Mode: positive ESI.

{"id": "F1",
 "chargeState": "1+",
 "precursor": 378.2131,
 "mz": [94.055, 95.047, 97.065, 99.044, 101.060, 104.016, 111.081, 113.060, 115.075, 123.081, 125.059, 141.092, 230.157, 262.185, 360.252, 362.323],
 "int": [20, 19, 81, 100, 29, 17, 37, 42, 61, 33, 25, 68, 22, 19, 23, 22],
 "ion": ["", "", "C6H9O+", "C5H7O2+", "C5H9O2+", "", "C7H11O+", "C6H9O2+", "C6H11O2+", "C8H11O+", "C7H9O2+", "C8H13O2+", "", "", "", ""]}
-> Best ion formula, uncertain: C17H32NO8+. This spectrum alone may not be enough to confirm it. (p = 0.62). Retention time: 18.3 min.

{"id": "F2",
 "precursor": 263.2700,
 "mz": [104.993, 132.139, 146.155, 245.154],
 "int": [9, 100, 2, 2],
 "ion": ["", "C7H18NO+ (C7H17NO lost)", "", ""]}
-> Best ion formula, uncertain: C14H35N2O2+. (p = 0.74). Retention time: 18.4 min.

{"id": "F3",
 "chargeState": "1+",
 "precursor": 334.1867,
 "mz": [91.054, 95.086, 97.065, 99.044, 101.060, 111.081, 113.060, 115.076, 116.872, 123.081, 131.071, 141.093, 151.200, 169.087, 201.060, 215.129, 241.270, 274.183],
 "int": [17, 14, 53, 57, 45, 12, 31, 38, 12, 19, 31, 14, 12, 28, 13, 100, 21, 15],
 "ion": ["C7H7+", "C7H11+", "C6H9O+", "C5H7O2+", "C5H9O2+", "C7H11O+", "C6H9O2+", "C6H11O2+", "", "C8H11O+", "C6H11O3+", "", "", "C9H13O3+ (C6H15NO4 lost)", "", "C11H19O4+ (C4H9NO3 lost)", "", ""]}
-> Best ion formula, uncertain: C15H28NO7+. This spectrum alone may not be enough to confirm it. (p = 0.73). Retention time: 18.5 min.

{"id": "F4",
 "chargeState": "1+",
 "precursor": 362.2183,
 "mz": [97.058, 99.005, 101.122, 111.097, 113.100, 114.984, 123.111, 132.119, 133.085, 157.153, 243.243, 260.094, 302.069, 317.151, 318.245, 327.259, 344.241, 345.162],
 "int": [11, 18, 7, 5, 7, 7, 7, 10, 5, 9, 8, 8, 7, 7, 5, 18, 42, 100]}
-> Composition C17H32NO7+; not identified further. This scan alone may not settle the call. Retention time: 18.6 min.

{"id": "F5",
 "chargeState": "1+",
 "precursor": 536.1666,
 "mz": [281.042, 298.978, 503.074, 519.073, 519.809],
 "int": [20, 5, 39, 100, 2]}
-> Reads as siloxane background ion. This scan alone may not settle the call. (p = 0.93). Retention time: 18.6 min.

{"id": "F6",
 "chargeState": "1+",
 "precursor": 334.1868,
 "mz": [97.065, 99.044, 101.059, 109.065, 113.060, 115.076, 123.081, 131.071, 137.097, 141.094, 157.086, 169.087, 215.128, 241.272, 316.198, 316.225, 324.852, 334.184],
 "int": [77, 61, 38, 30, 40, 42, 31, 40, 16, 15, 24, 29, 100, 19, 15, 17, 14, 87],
 "ion": ["C6H9O+", "C5H7O2+", "C5H9O2+", "C7H9O+", "C6H9O2+", "C6H11O2+", "C8H11O+", "C6H11O3+", "C9H13O+ (C6H15NO6 lost)", "", "C8H13O3+ (C7H15NO4 lost)", "C9H13O3+ (C6H15NO4 lost)", "C11H19O4+ (C4H9NO3 lost)", "", "", "", "", "precursor"]}
-> Best ion formula, uncertain: C15H28NO7+. This spectrum alone may not be enough to confirm it. (p = 0.74). Retention time: 18.6 min.

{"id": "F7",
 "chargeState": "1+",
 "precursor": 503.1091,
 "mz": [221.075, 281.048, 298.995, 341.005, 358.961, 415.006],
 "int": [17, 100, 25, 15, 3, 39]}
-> Reads as inorganic or metal-containing ion. This scan alone may not settle the call. (p = 0.65). Retention time: 18.7 min.

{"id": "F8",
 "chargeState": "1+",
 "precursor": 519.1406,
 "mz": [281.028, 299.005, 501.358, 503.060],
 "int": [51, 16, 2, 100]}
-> Reads as siloxane background ion. This scan alone may not settle the call. (p = 0.93). Retention time: 18.7 min.

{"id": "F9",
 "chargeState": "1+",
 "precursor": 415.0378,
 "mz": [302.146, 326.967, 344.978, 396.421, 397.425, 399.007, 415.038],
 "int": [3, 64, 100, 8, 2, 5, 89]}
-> Reads as inorganic or metal-containing ion. (p = 0.80). Retention time: 18.7 min.

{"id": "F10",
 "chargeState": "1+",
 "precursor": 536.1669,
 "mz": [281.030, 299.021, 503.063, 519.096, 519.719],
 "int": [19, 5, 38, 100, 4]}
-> Reads as siloxane background ion. This scan alone may not settle the call. (p = 0.93). Retention time: 18.8 min.

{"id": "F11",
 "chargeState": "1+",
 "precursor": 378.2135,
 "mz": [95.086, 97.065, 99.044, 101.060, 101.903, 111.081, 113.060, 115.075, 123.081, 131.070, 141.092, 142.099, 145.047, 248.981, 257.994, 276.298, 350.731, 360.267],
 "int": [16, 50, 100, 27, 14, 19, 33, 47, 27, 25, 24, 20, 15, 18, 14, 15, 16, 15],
 "ion": ["C7H11+", "C6H9O+", "C5H7O2+", "C5H9O2+", "", "C7H11O+", "C6H9O2+", "C6H11O2+", "C8H11O+", "C6H11O3+", "C8H13O2+", "", "", "", "", "", "", ""]}
-> Best ion formula, uncertain: C17H32NO8+. This spectrum alone may not be enough to confirm it. (p = 0.64). Retention time: 18.8 min.

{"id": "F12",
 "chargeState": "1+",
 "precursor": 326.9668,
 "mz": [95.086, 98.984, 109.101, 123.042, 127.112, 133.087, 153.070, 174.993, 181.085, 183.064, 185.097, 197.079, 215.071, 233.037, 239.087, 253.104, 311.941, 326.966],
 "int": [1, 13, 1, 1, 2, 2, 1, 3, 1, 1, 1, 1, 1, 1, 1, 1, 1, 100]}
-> Small ions: 109.101 C8H13+, 95.086 C7H11+. Retention time: 18.8 min.

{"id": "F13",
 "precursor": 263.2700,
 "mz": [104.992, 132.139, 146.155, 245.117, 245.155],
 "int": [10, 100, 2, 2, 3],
 "ion": ["", "C7H18NO+ (C7H17NO lost)", "", "", ""]}
-> Best ion formula, uncertain: C14H35N2O2+. (p = 0.74). Retention time: 18.9 min.

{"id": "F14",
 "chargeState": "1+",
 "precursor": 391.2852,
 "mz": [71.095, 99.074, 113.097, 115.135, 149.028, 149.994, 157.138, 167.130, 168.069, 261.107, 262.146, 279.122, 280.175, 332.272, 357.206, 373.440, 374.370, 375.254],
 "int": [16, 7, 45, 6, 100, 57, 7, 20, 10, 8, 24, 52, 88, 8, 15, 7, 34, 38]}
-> Best ion formula, uncertain: C24H39O4+. Much of the strong signal is not assigned to this ion. Retention time: 18.9 min.

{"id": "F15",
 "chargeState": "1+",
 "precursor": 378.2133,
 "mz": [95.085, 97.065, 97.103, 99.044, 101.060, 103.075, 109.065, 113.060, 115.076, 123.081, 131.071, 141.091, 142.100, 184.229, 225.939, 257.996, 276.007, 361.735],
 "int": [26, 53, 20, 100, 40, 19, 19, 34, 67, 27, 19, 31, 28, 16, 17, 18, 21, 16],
 "ion": ["C7H11+", "C6H9O+", "", "C5H7O2+", "C5H9O2+", "C5H11O2+", "C7H9O+", "C6H9O2+", "C6H11O2+", "C8H11O+", "C6H11O3+", "C8H13O2+", "", "", "", "", "", ""]}
-> Best ion formula, uncertain: C17H32NO8+. This spectrum alone may not be enough to confirm it. (p = 0.63). Retention time: 18.9 min.

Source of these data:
Instrument: LTQ Velos ETD
Sample: run type: blank; method: LC-MS/MS lipidomics positive mode
Title: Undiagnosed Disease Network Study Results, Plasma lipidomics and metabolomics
